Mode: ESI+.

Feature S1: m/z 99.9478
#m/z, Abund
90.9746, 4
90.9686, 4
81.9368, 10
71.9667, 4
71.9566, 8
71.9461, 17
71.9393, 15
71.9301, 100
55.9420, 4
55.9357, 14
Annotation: Reads as inorganic or metal-containing ion. Retention 18.7 min.

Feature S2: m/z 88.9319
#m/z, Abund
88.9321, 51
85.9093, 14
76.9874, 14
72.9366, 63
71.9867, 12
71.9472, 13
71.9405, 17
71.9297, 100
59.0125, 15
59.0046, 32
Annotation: Reads as inorganic or metal-containing ion. Retention 18.7 min.

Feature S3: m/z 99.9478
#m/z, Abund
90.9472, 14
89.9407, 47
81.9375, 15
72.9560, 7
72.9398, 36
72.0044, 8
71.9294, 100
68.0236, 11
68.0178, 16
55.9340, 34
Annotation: Reads as inorganic or metal-containing ion. Retention 18.7 min.

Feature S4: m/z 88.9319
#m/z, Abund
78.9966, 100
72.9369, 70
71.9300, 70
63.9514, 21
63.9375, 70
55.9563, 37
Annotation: Reads as inorganic or metal-containing ion. A better scan would help confirm this. Retention 18.8 min.

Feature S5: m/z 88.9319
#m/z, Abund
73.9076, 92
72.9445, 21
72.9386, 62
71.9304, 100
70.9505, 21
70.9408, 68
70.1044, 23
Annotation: Reads as inorganic or metal-containing ion. A better scan would help confirm this. Retention 18.9 min.

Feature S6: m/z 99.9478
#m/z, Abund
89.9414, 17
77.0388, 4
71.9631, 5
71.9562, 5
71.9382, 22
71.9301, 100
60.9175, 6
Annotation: Reads as inorganic or metal-containing ion. Retention 18.9 min.

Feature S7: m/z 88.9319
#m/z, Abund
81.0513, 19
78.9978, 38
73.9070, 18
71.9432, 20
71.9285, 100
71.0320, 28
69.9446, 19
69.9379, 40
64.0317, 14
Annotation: Reads as inorganic or metal-containing ion. A better scan would help confirm this. Retention 18.9 min.

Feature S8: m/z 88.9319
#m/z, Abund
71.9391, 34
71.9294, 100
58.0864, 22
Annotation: Reads as inorganic or metal-containing ion. A better scan would help confirm this. Retention 19.0 min.

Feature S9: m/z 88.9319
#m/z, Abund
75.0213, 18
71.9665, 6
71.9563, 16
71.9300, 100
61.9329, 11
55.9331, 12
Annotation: Reads as inorganic or metal-containing ion. Retention 19.1 min.

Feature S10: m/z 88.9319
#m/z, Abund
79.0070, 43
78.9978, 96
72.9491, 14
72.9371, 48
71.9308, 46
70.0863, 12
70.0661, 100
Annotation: Reads as inorganic or metal-containing ion. A better scan would help confirm this. Retention 19.1 min.

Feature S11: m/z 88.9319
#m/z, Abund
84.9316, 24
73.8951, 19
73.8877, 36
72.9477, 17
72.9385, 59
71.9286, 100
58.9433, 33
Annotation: Reads as inorganic or metal-containing ion. Retention 19.2 min.

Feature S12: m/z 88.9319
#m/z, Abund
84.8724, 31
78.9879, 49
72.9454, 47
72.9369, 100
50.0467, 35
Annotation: Reads as inorganic or metal-containing ion. A better scan would help confirm this. Retention 19.2 min.

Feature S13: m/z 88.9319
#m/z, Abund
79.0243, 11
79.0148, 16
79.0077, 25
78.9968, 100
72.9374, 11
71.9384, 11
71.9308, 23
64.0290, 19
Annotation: Reads as inorganic or metal-containing ion. A better scan would help confirm this. Retention 19.3 min.

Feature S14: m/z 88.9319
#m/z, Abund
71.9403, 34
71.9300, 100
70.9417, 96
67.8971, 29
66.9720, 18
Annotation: Reads as inorganic or metal-containing ion. A better scan would help confirm this. Retention 19.4 min.

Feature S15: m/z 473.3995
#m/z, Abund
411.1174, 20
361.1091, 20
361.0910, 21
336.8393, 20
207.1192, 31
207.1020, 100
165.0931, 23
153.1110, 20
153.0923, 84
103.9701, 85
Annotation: [M+H]+ of C31H52O3; a weak lead is alpha-TOCHOPHERYL ACETATE, CC(=O)Oc1c(C)c(C)c2c(c1C)CCC(C)(CCCC(C)CCCC(C)CCCC(C)C)O2 or something close to it. Much of the strong signal is not assigned to this ion. Retention 19.4 min.

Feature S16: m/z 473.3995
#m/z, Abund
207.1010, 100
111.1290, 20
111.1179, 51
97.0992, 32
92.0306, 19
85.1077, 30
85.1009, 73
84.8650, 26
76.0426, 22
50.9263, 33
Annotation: [M+H]+ of C31H52O3; a weak lead is alpha-TOCHOPHERYL ACETATE, CC(=O)Oc1c(C)c(C)c2c(c1C)CCC(C)(CCCC(C)CCCC(C)CCCC(C)C)O2 or something close to it. Much of the strong signal is not assigned to this ion. Retention 19.5 min.

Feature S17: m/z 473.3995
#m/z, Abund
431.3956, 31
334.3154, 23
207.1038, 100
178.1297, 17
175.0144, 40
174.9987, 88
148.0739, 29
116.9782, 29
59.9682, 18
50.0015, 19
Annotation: The ion is C31H53O3+. Much of the strong signal is not assigned to this ion. Retention 19.6 min.

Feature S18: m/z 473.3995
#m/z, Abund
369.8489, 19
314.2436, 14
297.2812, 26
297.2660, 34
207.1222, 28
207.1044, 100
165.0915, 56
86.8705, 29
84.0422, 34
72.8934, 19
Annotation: The ion is C31H53O3+. Much of the strong signal is not assigned to this ion. Retention 19.7 min.

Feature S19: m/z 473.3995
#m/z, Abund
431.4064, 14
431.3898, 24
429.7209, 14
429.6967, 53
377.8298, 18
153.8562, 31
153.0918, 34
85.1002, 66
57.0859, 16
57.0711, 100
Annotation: The ion is C31H53O3+. A better scan would help confirm this. Retention 19.7 min.

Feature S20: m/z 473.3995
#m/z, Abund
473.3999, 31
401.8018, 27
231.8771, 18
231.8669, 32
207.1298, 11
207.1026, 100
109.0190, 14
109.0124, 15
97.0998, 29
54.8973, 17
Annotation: alpha-TOCHOPHERYL ACETATE, CC(=O)Oc1c(C)c(C)c2c(c1C)CCC(C)(CCCC(C)CCCC(C)CCCC(C)C)O2 or a close isomer (C31H52O3, [M+H]+). Retention 19.8 min.

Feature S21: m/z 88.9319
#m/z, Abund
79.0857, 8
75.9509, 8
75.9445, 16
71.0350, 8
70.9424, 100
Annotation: Reads as inorganic or metal-containing ion. A better scan would help confirm this. Retention 19.9 min.

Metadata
Organism or sample type: Bacillus subtilis
Instrument: 6545 Q-TOF LC/MS
Study design: Bacillus subtilis 3610 was grown with or without the tetrazolium salt TTC, which induces antimicrobial activity against Ralstonia solanacearum. Extracts were profiled by LC-MS and molecular networking to find induced metabolites.
Preparation in this study: Culture extracts analysed by LC-MS/MS on an Agilent 6545 Q-TOF.
Strain: NCIB 3610
Title: Bacillus subtilis 3610 TTC induction preliminary results v1
Keywords: Bacillus, Tetrazolium salt, Antagonism, Antimicrobial induction
